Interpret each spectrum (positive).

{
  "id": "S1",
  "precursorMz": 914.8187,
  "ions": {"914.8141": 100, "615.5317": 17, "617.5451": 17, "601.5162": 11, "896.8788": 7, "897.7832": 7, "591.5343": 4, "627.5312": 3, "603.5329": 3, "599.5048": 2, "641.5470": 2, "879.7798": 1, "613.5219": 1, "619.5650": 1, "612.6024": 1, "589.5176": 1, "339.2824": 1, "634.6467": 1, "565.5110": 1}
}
Ion formula C58H108NO6+; adduct and structure open. This scan alone may not settle the call. tR 632 s.

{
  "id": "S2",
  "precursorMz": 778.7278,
  "ions": {"561.5233": [100, "C37H69O3+"], "481.4602": [90, "C31H61O3+"], "778.7250": [87, "C49H96NO5+ (precursor)"], "505.4588": 28, "519.4398": 18, "743.6171": 16, "761.7004": [15, "C49H93O5+ (loss of NH3)"], "507.4776": [9, "C33H63O3+"], "116.1431": 8, "479.4439": 8, "589.5550": [6, "C39H73O3+ (loss of C10H23NO2)"], "563.5422": [5, "C37H71O3+"], "473.3317": 5, "495.4378": 5, "575.5051": 4}
}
Ion formula probably C49H96NO5+. tR 614 s.

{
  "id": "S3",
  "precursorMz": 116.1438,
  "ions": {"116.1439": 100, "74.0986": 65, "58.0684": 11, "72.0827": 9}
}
Ion formula probably C7H18N+. This scan alone may not settle the call. tR 664 s.

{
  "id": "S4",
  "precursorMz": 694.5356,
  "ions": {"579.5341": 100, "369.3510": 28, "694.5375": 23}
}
Ion formula probably C37H77NO8P+. tR 660 s.

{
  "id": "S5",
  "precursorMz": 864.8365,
  "ions": {"565.5531": 100, "591.5692": [71, "C39H75O3+"], "563.5386": [46, "C37H71O3+"], "864.8339": [33, "C55H110NO5+ (precursor)"], "577.5189": 21, "847.8096": [20, "C55H107O5+ (loss of NH3)"], "605.5499": 10, "579.5341": [6, "C37H71O4+"]}
}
Ion formula C55H110NO5+; adduct and structure open. Estimated probability 0.99. tR 667 s.

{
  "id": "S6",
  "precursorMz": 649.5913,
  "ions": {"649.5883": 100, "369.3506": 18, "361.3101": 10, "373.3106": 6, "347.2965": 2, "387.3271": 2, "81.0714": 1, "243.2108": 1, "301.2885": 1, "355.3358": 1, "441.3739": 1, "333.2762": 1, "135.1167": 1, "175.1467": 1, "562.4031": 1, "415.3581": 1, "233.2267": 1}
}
Candidate ion formulas, none certain: C45H77O2+ (76% of fragment height). If right, neutral C45H76O2, [M+H]+. Assuming C45H77O2+: main product ions: 441.3739 C30H49O2+, 415.3581 C28H47O2+, 387.3271 C26H43O2+, 373.3106 C25H41O2+, 369.3506 C27H45+, 361.3101 C24H41O2+, 355.3358 C26H43+, 347.2965 C23H39O2+, 301.2885 C22H37+, 243.2108 C18H27+, 233.2267 C17H29+, 135.1167 C10H15+. tR 639 s.

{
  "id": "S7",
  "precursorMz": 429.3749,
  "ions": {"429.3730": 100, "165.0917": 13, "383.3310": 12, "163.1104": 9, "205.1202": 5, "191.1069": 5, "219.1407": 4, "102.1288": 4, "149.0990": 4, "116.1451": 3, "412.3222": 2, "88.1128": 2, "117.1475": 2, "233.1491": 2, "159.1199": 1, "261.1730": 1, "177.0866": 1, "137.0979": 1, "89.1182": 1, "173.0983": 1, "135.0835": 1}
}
Ion formula probably C29H49O2+. This scan alone may not settle the call. tR 646 s.

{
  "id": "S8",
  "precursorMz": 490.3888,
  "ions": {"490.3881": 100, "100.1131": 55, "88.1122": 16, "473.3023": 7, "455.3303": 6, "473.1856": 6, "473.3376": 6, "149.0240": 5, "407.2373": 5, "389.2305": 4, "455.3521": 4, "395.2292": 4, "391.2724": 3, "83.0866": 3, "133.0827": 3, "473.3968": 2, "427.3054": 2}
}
Candidate ion formulas, none certain: C30H52NO4+ (45% of fragment height). If right, neutral C30H51NO4, [M+H]+. Assuming C30H52NO4+: assigned ions: 455.3521 C30H47O3+, 149.0240 C8H5O3+, 100.1131 C6H14N+, 88.1122 C5H14N+, 83.0866 C6H11+. tR 681 s.

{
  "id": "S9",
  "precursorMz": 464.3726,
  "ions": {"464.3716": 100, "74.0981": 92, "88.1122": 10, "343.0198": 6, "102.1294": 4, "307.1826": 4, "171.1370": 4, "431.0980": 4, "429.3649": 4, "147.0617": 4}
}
Ion formula probably C28H50NO4+. This scan alone may not settle the call. tR 659 s.

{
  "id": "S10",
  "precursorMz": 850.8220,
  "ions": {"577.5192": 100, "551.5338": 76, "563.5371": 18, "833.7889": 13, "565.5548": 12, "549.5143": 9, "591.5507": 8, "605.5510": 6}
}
Ion formula C54H108NO5+; adduct and structure open. tR 662 s.

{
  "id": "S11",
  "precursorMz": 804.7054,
  "ions": {"804.7057": [100, "C50H94NO6+ (precursor)"], "547.4700": 11, "509.4537": 11, "507.4393": [11, "C32H59O4+"], "587.5018": [9, "C38H67O4+"], "545.4546": [6, "C35H61O4+"], "559.4749": [6, "C36H63O4+"], "519.4384": 6, "787.6808": [5, "C50H91O6+ (loss of NH3)"], "561.4896": [5, "C36H65O4+"], "575.5023": [4, "C37H67O4+"], "517.4246": [4, "C33H57O4+"], "505.4241": [4, "C32H57O4+"], "522.5248": [4, "C34H68NO2+"], "563.5025": [3, "C36H67O4+"], "531.4388": 3, "521.4532": 2, "589.5172": [2, "C38H69O4+"], "533.4573": [2, "C34H61O4+"], "540.5324": 2, "573.4863": [2, "C37H65O4+"], "786.7642": 2, "603.5338": [1, "C39H71O4+"], "769.6790": 1, "261.2208": [1, "C18H29O+"], "481.4265": [1, "C30H57O4+"], "184.0712": 1, "601.5260": 1, "535.4702": [1, "C34H63O4+"], "337.2722": 1, "285.2409": 1, "495.4430": [1, "C31H59O4+"], "549.4848": 1, "615.5359": [1, "C40H71O4+ (loss of C10H23NO2)"], "523.4717": [1, "C33H63O4+"]}
}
Ion formula C50H94NO6+; adduct and structure open. Estimated probability 0.98. tR 586 s.

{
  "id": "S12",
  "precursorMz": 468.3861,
  "ions": {"468.3885": [100, "C24H54NO7+ (precursor)"], "283.1746": [62, "C12H27O7+ (loss of C12H27N)"], "451.3655": [16, "C24H51O7+ (loss of NH3)"], "133.0850": 11, "89.0608": 9, "177.1116": 8, "195.1254": 5}
}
[M+NH4]+ of C24H50O7; a weak lead is Hexaethylene glycol monododecyl ether, CCCCCCCCCCCCOCCOCCOCCOCCOCCOCCO or something close to it. Estimated probability 0.51. tR 664 s.
Candidates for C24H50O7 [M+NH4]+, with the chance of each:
- Hexaethylene glycol monododecyl ether, CCCCCCCCCCCCOCCOCCOCCOCCOCCOCCO, p=0.27
- CCCCCCCCCCC(C)OCCOCCOCCOCCOCCOCCO (in silico), p=0.04
- CCCCCCCC(CCCC)OCCOCCOCCOCCOCCOCCO, p=0.03
- none of these, p=0.66

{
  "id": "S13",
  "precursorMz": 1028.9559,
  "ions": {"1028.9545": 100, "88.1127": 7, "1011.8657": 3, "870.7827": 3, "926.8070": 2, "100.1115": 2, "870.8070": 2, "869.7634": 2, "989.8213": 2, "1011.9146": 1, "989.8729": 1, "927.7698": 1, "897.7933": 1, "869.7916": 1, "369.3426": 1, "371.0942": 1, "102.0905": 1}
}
By mass alone: 100.1115 C6H14N+, 88.1127 C5H14N+. tR 666 s.

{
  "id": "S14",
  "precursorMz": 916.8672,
  "ions": {"617.5821": 100, "619.6013": [77, "C41H79O3+"], "899.8423": [28, "C59H111O5+ (loss of NH3)"], "643.6019": [22, "C43H79O3+"], "615.5694": [14, "C41H75O3+"], "601.5159": 14, "645.6174": [9, "C43H81O3+"], "591.5693": [7, "C39H75O3+"], "593.5862": [5, "C39H77O3+"]}
}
Ion formula probably C59H114NO5+. Estimated probability 0.81. tR 674 s.

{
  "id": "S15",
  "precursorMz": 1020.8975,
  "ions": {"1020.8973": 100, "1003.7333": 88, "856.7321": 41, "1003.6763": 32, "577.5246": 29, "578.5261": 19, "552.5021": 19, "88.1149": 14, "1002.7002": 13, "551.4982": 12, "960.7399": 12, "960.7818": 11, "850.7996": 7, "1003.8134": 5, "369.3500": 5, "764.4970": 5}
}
Ion formula probably C66H118NO6+. This scan alone may not settle the call. tR 630 s.

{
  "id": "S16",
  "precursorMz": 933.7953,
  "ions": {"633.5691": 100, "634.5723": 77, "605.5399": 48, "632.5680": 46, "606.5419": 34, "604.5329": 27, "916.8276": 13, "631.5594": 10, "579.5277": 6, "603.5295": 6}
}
Ion formula probably C61H105O6+. tR 645 s.

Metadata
Method: positive mode
Run type: pooled QC
Project: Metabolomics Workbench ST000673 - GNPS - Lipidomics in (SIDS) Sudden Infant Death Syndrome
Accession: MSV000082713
